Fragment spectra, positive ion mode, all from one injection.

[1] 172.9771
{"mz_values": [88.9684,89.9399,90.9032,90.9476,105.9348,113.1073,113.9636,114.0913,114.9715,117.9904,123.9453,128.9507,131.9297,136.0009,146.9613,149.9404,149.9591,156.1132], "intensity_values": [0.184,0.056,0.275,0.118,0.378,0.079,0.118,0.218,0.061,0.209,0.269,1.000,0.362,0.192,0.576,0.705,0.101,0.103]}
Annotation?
Likely inorganic or metal-containing ion. Estimated probability 0.80. tR 0.4 min.

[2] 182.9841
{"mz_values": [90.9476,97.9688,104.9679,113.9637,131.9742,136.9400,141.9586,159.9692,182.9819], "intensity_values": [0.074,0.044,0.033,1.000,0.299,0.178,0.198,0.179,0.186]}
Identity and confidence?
Likely inorganic or metal-containing ion. Estimated probability 0.80. tR 0.4 min.

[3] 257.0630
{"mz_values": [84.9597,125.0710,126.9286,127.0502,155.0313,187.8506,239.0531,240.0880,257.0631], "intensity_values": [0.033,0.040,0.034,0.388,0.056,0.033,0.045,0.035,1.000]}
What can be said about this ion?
Best ion formula, uncertain: C9H14NaO7+. This scan alone may not settle the call. tR 0.5 min.

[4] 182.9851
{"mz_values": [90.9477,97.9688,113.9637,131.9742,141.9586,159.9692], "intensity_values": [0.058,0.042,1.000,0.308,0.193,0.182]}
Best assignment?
Likely inorganic or metal-containing ion. Estimated probability 0.80. tR 0.5 min.

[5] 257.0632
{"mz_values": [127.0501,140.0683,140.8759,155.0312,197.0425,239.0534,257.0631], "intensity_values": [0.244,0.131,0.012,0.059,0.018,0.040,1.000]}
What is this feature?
Best ion formula, uncertain: C9H14NaO7+. This scan alone may not settle the call. tR 0.5 min.

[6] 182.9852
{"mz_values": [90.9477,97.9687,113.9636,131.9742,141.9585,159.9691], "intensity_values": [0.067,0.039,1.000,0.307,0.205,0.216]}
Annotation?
Likely inorganic or metal-containing ion. Estimated probability 0.80. tR 0.6 min.

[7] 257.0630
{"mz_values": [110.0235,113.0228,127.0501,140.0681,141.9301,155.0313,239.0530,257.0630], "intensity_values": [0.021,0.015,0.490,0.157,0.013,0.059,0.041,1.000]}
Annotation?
Best ion formula, uncertain: C9H14NaO7+. This scan alone may not settle the call. tR 0.6 min.

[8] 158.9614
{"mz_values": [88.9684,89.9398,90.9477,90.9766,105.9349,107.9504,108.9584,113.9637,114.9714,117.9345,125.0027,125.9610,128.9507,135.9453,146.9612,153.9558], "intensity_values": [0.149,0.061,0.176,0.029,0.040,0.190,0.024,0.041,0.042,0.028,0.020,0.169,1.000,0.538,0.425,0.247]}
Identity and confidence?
Likely inorganic or metal-containing ion. Estimated probability 0.80. tR 0.7 min.

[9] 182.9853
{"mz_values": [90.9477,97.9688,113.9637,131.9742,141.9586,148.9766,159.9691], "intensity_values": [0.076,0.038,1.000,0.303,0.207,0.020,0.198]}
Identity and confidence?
Likely inorganic or metal-containing ion. Estimated probability 0.80. tR 0.7 min.

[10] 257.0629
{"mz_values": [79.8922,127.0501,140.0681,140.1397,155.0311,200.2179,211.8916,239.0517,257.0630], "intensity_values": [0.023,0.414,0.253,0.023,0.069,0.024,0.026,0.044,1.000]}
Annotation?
Neutral losses: H2O to 239.0517. Fragments with one fitting formula: 127.0501 C5H7N2O2+. tR 0.7 min.

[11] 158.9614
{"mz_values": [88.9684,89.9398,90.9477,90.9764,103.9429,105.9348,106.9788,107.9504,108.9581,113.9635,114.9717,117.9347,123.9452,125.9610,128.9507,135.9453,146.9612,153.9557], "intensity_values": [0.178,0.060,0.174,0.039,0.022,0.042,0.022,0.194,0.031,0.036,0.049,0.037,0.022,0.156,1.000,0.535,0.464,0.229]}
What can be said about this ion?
Likely inorganic or metal-containing ion. Estimated probability 0.80. tR 0.8 min.

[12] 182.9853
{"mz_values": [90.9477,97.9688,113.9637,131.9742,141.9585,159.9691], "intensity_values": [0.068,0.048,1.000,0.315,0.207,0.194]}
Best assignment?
Likely inorganic or metal-containing ion. Estimated probability 0.80. tR 0.8 min.

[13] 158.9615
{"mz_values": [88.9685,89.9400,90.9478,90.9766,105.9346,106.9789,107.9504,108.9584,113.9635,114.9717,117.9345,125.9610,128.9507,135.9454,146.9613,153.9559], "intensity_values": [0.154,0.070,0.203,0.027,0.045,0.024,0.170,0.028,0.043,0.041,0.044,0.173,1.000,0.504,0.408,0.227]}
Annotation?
Likely inorganic or metal-containing ion. Estimated probability 0.80. tR 0.8 min.

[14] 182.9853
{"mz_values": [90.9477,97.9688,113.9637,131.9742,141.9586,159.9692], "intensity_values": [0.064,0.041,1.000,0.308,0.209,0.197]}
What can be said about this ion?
Likely inorganic or metal-containing ion. Estimated probability 0.80. tR 0.9 min.

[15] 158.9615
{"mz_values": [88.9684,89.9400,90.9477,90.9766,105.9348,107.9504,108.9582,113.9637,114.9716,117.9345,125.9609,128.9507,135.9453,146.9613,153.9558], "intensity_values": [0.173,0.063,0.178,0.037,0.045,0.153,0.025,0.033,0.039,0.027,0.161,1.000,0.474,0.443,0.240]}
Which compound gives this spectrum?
Likely inorganic or metal-containing ion. Estimated probability 0.80. tR 0.9 min.

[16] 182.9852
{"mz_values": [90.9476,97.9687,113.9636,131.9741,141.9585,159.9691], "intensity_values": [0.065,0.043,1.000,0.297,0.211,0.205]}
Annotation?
Likely inorganic or metal-containing ion. Estimated probability 0.80. tR 1.0 min.

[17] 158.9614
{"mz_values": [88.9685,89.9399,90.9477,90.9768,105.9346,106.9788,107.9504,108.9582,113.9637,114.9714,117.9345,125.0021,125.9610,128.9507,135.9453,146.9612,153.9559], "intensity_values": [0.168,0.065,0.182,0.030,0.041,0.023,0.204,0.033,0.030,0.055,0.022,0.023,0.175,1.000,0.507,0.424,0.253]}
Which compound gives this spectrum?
Likely inorganic or metal-containing ion. Estimated probability 0.80. tR 1.0 min.

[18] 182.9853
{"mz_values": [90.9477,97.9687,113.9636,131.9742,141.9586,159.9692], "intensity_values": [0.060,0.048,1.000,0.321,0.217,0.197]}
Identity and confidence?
Likely inorganic or metal-containing ion. Estimated probability 0.80. tR 1.0 min.

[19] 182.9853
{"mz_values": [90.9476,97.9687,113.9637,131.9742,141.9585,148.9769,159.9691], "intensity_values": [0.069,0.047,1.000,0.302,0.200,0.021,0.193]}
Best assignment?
Likely inorganic or metal-containing ion. Estimated probability 0.80. tR 1.1 min.

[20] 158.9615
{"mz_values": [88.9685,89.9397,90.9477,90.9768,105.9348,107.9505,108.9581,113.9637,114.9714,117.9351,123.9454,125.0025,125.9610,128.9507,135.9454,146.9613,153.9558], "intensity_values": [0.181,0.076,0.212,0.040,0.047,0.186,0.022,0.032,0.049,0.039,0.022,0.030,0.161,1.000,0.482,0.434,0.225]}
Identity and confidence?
Likely inorganic or metal-containing ion. Estimated probability 0.80. tR 1.2 min.

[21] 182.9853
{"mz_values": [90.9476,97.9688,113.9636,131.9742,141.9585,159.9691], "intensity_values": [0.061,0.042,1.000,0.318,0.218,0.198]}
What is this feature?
Likely inorganic or metal-containing ion. Estimated probability 0.80. tR 1.2 min.

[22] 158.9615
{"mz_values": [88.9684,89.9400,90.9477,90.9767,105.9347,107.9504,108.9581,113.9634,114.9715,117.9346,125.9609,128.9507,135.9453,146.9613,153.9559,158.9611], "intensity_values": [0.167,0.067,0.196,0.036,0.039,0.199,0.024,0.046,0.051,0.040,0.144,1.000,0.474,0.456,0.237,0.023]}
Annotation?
Likely inorganic or metal-containing ion. Estimated probability 0.80. tR 1.3 min.

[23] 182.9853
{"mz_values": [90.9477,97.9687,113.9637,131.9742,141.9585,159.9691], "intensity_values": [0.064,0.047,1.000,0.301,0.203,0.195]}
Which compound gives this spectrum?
Likely inorganic or metal-containing ion. Estimated probability 0.80. tR 1.3 min.

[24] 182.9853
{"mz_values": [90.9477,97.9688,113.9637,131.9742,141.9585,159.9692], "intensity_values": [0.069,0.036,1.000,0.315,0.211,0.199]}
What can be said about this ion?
Likely inorganic or metal-containing ion. Estimated probability 0.80. tR 1.4 min.

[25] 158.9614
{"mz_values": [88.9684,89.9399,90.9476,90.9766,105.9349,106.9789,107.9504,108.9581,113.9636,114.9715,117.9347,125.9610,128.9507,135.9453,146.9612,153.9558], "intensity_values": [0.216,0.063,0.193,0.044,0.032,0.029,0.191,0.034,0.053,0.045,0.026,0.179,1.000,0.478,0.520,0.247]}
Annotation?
Likely inorganic or metal-containing ion. Estimated probability 0.80. tR 1.4 min.

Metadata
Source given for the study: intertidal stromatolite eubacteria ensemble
Mass spectrometer: Q Exactive
Preparation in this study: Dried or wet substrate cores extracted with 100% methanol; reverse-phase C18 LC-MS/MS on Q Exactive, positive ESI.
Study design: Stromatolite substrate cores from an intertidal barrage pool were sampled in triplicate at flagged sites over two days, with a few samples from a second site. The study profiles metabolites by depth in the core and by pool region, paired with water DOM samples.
Material: stromatolite substrate core
Method: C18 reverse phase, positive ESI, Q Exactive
Extract: methanol (100%)
Core depth: middle
Setting: Lower of pool
Time: day 2
Dataset: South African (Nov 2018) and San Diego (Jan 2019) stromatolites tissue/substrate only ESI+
